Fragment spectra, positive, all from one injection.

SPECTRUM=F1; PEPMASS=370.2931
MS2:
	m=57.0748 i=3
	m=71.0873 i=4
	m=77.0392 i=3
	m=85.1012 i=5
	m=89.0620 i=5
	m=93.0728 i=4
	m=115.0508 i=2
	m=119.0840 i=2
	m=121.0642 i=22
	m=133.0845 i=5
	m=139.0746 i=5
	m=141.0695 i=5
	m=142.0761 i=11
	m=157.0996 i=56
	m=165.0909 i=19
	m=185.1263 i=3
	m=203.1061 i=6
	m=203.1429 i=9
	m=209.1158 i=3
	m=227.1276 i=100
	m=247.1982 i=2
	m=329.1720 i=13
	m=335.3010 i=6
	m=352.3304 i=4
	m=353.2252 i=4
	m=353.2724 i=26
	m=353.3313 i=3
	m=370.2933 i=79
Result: Ion formula probably C21H40NO4+. A better scan would help confirm this. (p = 0.56). RT 1.6 min.
Chance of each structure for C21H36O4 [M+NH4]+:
- CCCCCCC(C)(C)c1ccc(OCCOCCOCCO)cc1 (0.23)
- none of these (0.77)
Peak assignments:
- 370.2933 = precursor
- 227.1276 = C12H19O4+ (C9H21N lost)
- 203.1429 = C14H19O+ (C7H21NO3 lost)
- 203.1061 = C13H15O2+ (C8H25NO2 lost)
- 165.0909 = C10H13O2+
- 141.0695 = C11H9+
- 139.0746 = C8H11O2+
- 121.0642 = C8H9O+
- 85.1012 = C6H13+

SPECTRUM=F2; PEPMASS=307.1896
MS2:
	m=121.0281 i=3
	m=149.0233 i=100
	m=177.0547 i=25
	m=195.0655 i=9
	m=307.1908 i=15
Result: [M+H]+ of C18H26O4; a weak lead is 2-O-(3-methylbutyl) 1-O-pentyl benzene-1,2-dicarboxylate, CCCCCOC(=O)c1ccccc1C(=O)OCCC(C)C or something close to it. Class: Benzene and substituted derivatives. (p = 0.51). RT 1.6 min.
Peak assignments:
- 307.1908 = precursor
- 195.0655 = C10H11O4+ (C8H16 lost)
- 177.0547 = C10H9O3+ (C8H18O lost)
- 149.0233 = C8H5O3+ (C10H22O lost)

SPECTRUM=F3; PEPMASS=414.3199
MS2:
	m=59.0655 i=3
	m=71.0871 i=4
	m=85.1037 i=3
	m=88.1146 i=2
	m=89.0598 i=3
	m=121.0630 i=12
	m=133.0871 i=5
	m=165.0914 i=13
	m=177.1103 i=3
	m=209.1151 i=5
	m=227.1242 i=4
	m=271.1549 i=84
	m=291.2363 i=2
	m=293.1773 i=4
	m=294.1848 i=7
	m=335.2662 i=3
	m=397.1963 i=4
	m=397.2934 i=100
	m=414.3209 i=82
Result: Ion C23H44NO5+, likely [M+NH4]+ of C23H40O5; structure open. A better scan would help confirm this. (p = 0.86). RT 1.7 min.
Chance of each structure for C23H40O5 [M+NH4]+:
- CCCCCCC(C)(C)c1ccc(OCCOCCOCCOCCO)cc1 (0.25)
- nonoxynol 4, CCCCCCCCCc1ccc(OCCOCCOCCOCCO)cc1 (0.14)
- CC(C)CCCCCCc1ccc(OCCOCCOCCOCCO)cc1 (0.04)
- CCCCCC(C)(CC)c1ccc(OCCOCCOCCOCCO)cc1 (0.03)
- none of these (0.54)
Peak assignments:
- 414.3209 = precursor
- 397.2934 = C23H41O5+ (NH3 lost)
- 271.1549 = C14H23O5+ (C9H21N lost)
- 165.0914 = C10H13O2+

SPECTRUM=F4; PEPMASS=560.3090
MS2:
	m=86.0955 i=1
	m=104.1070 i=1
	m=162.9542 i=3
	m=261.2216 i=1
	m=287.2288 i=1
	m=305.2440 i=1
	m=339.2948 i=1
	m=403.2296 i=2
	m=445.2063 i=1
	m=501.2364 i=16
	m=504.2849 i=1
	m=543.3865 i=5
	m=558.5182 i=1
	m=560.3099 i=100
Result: Tentatively the lipid LPC 18:1 (C26H52NO7P, [M+K]+). Another ion of the same compound would help confirm this. (p = 0.50). RT 1.7 min.
Peak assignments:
- 560.3099 = precursor
- 501.2364 = C23H43KO7P+ (C3H9N lost)
- 261.2216 = C18H29O+
- 86.0955 = C5H12N+

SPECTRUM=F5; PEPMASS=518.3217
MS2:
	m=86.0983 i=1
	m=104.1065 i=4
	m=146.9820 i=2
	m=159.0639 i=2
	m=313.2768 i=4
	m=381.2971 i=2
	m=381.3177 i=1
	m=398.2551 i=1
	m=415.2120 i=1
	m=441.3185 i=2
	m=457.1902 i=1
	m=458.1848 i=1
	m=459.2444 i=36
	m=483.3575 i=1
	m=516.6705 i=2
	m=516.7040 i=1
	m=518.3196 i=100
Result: Ion formula C24H50NNaO7P+; adduct and structure open. Another ion of the same compound would help confirm this. RT 1.7 min.

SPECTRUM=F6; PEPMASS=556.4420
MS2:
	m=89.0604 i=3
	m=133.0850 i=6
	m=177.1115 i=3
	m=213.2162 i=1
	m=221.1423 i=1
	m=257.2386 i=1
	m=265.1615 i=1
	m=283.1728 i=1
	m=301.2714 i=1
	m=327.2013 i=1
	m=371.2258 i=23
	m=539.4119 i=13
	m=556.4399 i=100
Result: [M+NH4]+ of C28H58O9; probably Octaethylene glycol monododecyl ether, CCCCCCCCCCCCOCCOCCOCCOCCOCCOCCOCCOCCO or a near isomer. (p = 0.71). RT 1.7 min.
Chance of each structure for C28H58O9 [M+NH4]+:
- Octaethylene glycol monododecyl ether, CCCCCCCCCCCCOCCOCCOCCOCCOCCOCCOCCOCCO (0.71)
- none of these (0.29)
Peak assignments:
- 556.4399 = precursor
- 371.2258 = C16H35O9+ (C12H27N lost)
- 327.2013 = C14H31O8+
- 177.1115 = C8H17O4+
- 133.0850 = C6H13O3+
- 89.0604 = C4H9O2+

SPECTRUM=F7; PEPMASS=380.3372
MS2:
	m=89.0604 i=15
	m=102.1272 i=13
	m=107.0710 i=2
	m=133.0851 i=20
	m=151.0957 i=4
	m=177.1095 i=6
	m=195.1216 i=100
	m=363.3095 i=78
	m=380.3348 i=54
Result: [M+NH4]+ of C20H42O5; probably 3,6,9,12-Tetraoxatetracosan-1-ol, CCCCCCCCCCCCOCCOCCOCCOCCO or a near isomer. (p = 0.79). RT 1.7 min.
Chance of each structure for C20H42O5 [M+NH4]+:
- 3,6,9,12-Tetraoxatetracosan-1-ol, CCCCCCCCCCCCOCCOCCOCCOCCO (0.79)
- 2-[2-[2-[2-(3-methylundecoxy)ethoxy]ethoxy]ethoxy]ethanol, CCCCCCCCC(C)CCOCCOCCOCCOCCO (0.04)
- none of these (0.17)
Peak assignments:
- 380.3348 = precursor
- 363.3095 = C20H43O5+ (NH3 lost)
- 195.1216 = C8H19O5+ (C12H27N lost)

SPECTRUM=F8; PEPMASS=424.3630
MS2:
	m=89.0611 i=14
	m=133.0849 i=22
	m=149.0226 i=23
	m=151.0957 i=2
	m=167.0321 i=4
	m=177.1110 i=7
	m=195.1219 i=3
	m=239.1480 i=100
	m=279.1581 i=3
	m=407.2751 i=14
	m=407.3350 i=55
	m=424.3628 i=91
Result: [M+NH4]+ of C22H46O6; probably Laureth-5, CCCCCCCCCCCCOCCOCCOCCOCCOCCO or a near isomer. (p = 0.77). RT 1.7 min.
Chance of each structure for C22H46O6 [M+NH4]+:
- Laureth-5, CCCCCCCCCCCCOCCOCCOCCOCCOCCO (0.77)
- CCCCCCCCCCC(C)OCCOCCOCCOCCOCCO (0.04)
- none of these (0.19)
Peak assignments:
- 424.3628 = precursor
- 407.3350 = C22H47O6+ (NH3 lost)
- 239.1480 = C10H23O6+ (C12H27N lost)

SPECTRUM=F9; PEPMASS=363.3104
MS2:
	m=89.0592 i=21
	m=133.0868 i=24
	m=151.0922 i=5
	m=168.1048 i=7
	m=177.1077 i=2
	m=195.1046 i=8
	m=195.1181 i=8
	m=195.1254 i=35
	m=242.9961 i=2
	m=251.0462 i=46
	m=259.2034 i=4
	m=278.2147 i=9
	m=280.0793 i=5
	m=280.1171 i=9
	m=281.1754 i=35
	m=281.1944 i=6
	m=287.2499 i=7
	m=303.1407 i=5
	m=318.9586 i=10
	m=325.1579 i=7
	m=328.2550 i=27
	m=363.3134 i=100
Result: Small ions: 133.0868 C6H13O3+, 89.0592 C4H9O2+. Commonly read as 133.0868 (polyethylene glycol unit), 89.0592 (polyethylene glycol unit), though other structures fit. No formula scored well. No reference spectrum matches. RT 1.8 min.

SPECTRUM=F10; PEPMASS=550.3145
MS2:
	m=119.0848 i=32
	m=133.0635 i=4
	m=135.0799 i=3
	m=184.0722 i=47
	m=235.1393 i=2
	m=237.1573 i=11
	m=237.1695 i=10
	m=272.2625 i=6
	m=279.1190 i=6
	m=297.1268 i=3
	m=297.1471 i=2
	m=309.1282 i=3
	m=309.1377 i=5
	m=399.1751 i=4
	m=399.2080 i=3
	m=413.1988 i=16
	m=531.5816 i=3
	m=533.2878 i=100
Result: Neutral losses: NH3 to 533.2878. Small ions: 119.0848 C9H11+. No formula scored well. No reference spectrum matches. RT 1.8 min.

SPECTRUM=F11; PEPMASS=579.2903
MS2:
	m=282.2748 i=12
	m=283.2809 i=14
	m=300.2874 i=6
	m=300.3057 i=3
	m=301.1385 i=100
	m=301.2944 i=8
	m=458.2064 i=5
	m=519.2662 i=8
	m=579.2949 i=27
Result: Ion formula C32H44NaO8+; adduct and structure open. A better scan would help confirm this. RT 1.8 min.

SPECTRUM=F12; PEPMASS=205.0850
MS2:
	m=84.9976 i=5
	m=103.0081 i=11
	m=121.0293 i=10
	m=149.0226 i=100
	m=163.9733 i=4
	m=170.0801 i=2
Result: [M+H-H2O]+ of C12H14O4, probably Monobutyl phthalate, CCCCOC(=O)c1ccccc1C(=O)O. (p = 0.80). RT 1.8 min.
Chance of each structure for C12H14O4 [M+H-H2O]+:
- Monobutyl phthalate, CCCCOC(=O)c1ccccc1C(=O)O (0.80)
- none of these (0.20)
Peak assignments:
- 149.0226 = C8H5O3+ (*C(=O)c1ccccc1C(=O)O)
- 121.0293 = C7H5O2+ (*c1ccccc1C(=O)O)

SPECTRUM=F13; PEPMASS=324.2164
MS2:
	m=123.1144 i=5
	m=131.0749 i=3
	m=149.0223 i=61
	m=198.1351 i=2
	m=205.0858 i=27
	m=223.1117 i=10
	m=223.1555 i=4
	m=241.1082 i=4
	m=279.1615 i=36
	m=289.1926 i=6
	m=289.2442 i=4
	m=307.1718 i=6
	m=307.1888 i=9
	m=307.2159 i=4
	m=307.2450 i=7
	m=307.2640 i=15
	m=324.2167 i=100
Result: Ion formula probably C18H30NO4+. A better scan would help confirm this. RT 1.8 min.

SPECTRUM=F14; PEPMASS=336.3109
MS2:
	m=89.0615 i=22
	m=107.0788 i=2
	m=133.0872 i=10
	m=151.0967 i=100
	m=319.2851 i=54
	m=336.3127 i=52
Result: [M+NH4]+ of C18H38O4; probably Triethylene Glycol Monododecyl Ether, CCCCCCCCCCCCOCCOCCOCCO or a near isomer. (p = 0.80). RT 1.8 min.
Chance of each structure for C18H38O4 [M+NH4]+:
- Triethylene Glycol Monododecyl Ether, CCCCCCCCCCCCOCCOCCOCCO (0.80)
- 2-[2-[2-(10-methylundecoxy)ethoxy]ethoxy]ethanol, CC(C)CCCCCCCCCOCCOCCOCCO (0.03)
- none of these (0.17)
Peak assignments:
- 336.3127 = precursor
- 319.2851 = C18H39O4+ (NH3 lost)
- 151.0967 = C6H15O4+ (C12H27N lost)

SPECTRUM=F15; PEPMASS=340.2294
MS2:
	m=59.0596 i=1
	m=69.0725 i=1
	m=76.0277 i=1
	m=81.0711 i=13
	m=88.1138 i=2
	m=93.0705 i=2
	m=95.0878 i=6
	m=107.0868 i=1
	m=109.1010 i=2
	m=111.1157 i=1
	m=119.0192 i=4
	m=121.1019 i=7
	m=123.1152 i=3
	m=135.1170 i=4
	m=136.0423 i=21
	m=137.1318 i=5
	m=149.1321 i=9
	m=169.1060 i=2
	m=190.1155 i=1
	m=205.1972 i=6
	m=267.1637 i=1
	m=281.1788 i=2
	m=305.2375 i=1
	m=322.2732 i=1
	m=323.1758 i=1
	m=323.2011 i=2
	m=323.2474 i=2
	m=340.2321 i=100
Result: Ion formula C19H34NO2S+; adduct and structure open. A better scan would help confirm this. (p = 0.93). RT 1.8 min.
Chance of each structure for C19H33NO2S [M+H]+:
- S-[(2E,6E)-farnesyl]-cysteine methyl ester, COC(=O)C(N)CSCC=C(C)CCC=C(C)CCC=C(C)C (0.24)
- CC(C)=CCCC(C)=CCCC(C)=CCSCCC(N)C(=O)O (0.06)
- COC(=O)C(CS)NCC=C(C)CCC=C(C)CCC=C(C)C (0.05)
- none of these (0.65)
Peak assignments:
- 340.2321 = precursor
- 149.1321 = C11H17+ (C8H17NO2S lost)
- 137.1318 = C10H17+
- 136.0423 = C4H10NO2S+
- 135.1170 = C10H15+
- 121.1019 = C9H13+
- 109.1010 = C8H13+
- 93.0705 = C7H9+

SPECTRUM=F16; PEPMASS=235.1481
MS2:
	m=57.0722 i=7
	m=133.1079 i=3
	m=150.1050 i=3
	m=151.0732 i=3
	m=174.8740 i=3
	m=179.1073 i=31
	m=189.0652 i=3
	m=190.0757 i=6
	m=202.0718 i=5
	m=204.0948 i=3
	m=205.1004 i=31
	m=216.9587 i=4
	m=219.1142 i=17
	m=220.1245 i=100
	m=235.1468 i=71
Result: Ion formula probably C18H19+. May be an in-source fragment. (p = 0.78). RT 1.9 min.
Peak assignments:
- 235.1468 = precursor
- 220.1245 = C17H16+•
- 205.1004 = C16H13+ (C2H6 lost)

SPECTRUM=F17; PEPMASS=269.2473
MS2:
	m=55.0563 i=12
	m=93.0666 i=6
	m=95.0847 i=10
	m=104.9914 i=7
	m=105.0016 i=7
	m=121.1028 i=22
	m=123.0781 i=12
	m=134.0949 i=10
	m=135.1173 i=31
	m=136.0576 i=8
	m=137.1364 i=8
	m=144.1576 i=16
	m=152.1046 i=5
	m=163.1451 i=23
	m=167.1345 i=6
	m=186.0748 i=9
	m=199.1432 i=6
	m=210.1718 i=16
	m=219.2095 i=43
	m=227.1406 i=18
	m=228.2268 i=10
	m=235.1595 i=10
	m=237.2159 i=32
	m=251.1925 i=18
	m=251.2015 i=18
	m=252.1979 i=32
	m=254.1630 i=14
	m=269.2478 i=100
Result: Tentatively the lipid FA 16:1 methyl ester (C17H32O2, [M+H]+). RT 1.9 min.

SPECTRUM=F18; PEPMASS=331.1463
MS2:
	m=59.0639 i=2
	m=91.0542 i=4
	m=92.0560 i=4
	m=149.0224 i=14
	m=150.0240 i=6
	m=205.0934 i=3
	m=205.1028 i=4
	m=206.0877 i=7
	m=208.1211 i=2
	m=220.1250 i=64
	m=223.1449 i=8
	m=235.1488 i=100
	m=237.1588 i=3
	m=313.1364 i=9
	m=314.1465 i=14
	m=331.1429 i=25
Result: Ranked ion formulas (unconfirmed): C18H23N2O2S+, score 0.61. Top candidate: [M+H]+ of C18H22N2O2S. Assuming C18H23N2O2S+: peaks explained: 313.1364 C18H21N2OS+, 235.1488 C18H19+, 223.1449 C12H19N2O2+, 91.0542 C7H7+. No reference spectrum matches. RT 1.9 min.

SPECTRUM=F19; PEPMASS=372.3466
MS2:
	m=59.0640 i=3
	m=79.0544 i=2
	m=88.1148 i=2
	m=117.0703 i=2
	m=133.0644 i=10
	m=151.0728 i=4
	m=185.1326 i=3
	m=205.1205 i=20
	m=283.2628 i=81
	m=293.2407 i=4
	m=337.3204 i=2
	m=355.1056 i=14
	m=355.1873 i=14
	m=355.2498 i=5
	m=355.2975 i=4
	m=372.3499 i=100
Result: Ranked ion formulas (unconfirmed): C22H46NO3+, score 0.32. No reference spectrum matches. RT 1.9 min.

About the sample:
Sample origin: Homo sapiens
Run details: material: cells; strain: HuH-7_Lok; treatment: BSA-oleic acid; time: 24 hours; dose: 200 uM; genotype: scrambled control; method: positive mode QTOF; medium: delipidated serum DMEM
Dataset: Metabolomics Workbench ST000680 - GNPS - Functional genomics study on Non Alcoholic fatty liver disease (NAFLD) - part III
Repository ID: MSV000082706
